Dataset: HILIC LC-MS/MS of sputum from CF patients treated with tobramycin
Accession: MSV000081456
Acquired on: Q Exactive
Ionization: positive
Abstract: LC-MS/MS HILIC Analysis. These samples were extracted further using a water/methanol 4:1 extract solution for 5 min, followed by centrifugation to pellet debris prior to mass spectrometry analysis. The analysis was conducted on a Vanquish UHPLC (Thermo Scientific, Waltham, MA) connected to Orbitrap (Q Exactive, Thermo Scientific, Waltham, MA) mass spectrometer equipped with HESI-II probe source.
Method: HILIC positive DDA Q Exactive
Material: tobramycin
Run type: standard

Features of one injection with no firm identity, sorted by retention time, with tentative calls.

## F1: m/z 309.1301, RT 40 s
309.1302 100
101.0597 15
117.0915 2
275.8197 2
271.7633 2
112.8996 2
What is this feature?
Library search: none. No formula scored well. By mass alone: 117.0915 C6H13O2+, 101.0597 C5H9O2+.

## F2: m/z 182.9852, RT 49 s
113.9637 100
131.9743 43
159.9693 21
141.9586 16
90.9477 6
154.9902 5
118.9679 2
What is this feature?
Reads as inorganic or metal-containing ion. Estimated probability 0.80.

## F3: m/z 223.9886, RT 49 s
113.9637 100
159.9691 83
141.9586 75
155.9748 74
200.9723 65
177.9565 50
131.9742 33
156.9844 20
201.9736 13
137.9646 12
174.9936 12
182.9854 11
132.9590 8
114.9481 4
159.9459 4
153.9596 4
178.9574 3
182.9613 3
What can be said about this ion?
Reads as inorganic or metal-containing ion. Estimated probability 0.80.
